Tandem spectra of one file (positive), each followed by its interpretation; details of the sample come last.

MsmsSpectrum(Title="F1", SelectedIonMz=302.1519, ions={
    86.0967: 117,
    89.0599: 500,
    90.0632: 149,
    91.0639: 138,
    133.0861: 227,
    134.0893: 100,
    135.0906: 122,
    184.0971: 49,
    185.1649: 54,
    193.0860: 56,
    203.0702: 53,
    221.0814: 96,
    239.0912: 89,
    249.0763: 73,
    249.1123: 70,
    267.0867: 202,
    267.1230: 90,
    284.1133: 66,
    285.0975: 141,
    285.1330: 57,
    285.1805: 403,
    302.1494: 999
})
Small ions: 133.0861 C6H13O3+, 89.0599 C4H9O2+, 86.0967 C5H12N+. No confident formula. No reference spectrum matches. Eluted at 161 s.

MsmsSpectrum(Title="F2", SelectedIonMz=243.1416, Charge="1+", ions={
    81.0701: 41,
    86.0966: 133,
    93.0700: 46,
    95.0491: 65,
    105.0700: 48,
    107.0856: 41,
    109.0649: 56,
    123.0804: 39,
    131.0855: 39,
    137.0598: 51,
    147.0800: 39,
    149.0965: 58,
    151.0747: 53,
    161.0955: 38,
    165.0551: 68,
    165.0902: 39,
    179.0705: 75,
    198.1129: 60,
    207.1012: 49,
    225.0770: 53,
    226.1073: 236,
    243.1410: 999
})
Small ions: 123.0804 C8H11O+, 109.0649 C7H9O+, 107.0856 C8H11+, 95.0491 C6H7O+, 93.0700 C7H9+, 86.0966 C5H12N+, 81.0701 C6H9+. No confident formula. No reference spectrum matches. Eluted at 165 s.

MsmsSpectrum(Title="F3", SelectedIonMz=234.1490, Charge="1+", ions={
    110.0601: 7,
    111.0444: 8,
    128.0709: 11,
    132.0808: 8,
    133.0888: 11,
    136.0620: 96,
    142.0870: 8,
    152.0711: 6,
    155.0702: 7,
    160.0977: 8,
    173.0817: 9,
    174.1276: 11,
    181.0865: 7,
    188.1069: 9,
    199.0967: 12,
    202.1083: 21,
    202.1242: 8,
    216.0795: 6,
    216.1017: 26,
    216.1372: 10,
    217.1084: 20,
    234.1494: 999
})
The ion is C14H20NO2+. Eluted at 166 s.

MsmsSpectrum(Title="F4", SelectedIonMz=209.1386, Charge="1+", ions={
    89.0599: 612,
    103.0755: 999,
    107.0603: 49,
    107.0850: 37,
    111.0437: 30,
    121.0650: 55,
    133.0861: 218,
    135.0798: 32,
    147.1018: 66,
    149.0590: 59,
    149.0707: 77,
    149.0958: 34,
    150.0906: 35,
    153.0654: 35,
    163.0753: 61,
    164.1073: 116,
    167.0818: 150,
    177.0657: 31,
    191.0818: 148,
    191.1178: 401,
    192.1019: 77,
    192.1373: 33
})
C9H21O5+; most likely C9H20O5 as [M+H]+. No structure assigned. A better scan would help confirm this. (p = 0.79). Eluted at 166 s.
Assigned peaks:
- 89.0599 C4H9O2+
- 103.0755 C5H11O2+
- 121.0650 C8H9O+
- 133.0861 C6H13O3+
- 147.1018 C7H15O3+
Chance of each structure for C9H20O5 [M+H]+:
- COCCOCCOCCOCCO: 0.36
- other: 0.64

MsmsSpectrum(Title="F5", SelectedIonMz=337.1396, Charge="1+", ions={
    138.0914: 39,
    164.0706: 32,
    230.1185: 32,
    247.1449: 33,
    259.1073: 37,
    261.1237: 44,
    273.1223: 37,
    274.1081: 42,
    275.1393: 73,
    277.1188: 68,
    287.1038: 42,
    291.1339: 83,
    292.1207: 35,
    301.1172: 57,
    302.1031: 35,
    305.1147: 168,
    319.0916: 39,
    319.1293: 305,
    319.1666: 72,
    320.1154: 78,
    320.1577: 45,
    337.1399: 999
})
C16H21N2O6+; most likely C16H20N2O6 as [M+H]+. No structure assigned. (p = 0.75). Eluted at 173 s.
Assigned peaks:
- 138.0914 C8H12NO+
- 164.0706 C9H10NO2+
- 230.1185 C14H16NO2+
- 247.1449 C14H19N2O2+
- 259.1073 C14H15N2O3+
- 261.1237 C14H17N2O3+
- 274.1081 C15H16NO4+
- 275.1393 C15H19N2O3+
- 277.1188 C14H17N2O4+
- 287.1038 C15H15N2O4+
- 291.1339 C15H19N2O4+
- 302.1031 C16H16NO5+
- 319.1293 C16H19N2O5+
- 337.1399 precursor

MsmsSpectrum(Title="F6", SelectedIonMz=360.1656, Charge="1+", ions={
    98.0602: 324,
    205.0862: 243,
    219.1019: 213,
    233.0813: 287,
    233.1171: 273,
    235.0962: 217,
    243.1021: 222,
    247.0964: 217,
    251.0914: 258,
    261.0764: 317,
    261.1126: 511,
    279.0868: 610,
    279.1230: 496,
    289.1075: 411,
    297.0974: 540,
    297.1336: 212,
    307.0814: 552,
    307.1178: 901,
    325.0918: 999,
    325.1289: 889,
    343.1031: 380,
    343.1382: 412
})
The ion is C16H26NO8+. (p = 1.00). Eluted at 176 s.
Assigned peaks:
- 219.1019 C13H15O3+
- 233.0813 C13H13O4+
- 233.1171 C14H17O3+
- 235.0962 C13H15O4+
- 243.1021 C15H15O3+
- 247.0964 C14H15O4+
- 251.0914 C13H15O5+
- 261.0764 C14H13O5+
- 261.1126 C15H17O4+
- 279.0868 C14H15O6+
- 279.1230 C15H19O5+
- 289.1075 C16H17O5+
- 297.0974 C14H17O7+
- 297.1336 C15H21O6+
- 307.1178 C16H19O6+
- 325.1289 C16H21O7+

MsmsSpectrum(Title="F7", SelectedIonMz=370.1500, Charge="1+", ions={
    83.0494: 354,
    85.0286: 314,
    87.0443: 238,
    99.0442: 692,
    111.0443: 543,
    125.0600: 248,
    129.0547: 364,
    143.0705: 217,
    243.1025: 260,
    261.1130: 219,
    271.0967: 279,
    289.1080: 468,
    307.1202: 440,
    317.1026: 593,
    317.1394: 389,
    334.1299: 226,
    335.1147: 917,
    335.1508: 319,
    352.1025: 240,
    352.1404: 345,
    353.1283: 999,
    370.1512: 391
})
The ion is C17H24NO8+. (p = 0.94). Eluted at 179 s.
Assigned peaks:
- 83.0494 C5H7O+
- 85.0286 C4H5O2+
- 87.0443 C4H7O2+
- 99.0442 C5H7O2+
- 111.0443 C6H7O2+
- 125.0600 C7H9O2+
- 129.0547 C6H9O3+
- 143.0705 C7H11O3+
- 243.1025 C15H15O3+
- 261.1130 C15H17O4+
- 271.0967 C16H15O4+
- 289.1080 C16H17O5+
- 317.1026 C17H17O6+
- 334.1299 C17H20NO6+
- 352.1404 C17H22NO7+
- 370.1512 precursor

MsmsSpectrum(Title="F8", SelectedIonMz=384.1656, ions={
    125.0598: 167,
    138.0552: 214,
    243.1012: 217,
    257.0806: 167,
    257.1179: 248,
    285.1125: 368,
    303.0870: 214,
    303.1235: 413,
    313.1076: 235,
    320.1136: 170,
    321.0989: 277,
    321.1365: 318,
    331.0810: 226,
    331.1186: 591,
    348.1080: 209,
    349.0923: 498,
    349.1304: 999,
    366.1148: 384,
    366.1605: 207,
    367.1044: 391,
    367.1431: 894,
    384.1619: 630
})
Small ions: 138.0552 C7H8NO2+, 125.0598 C7H9O2+. No confident formula. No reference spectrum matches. Eluted at 179 s.

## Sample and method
Source given for the study: Ocean Environmental Samples
Mass spectrometer: Q Exactive
Method: Q Exactive LC-MS
Project: 220420 PlumesBlooms EnvMetabOrbi
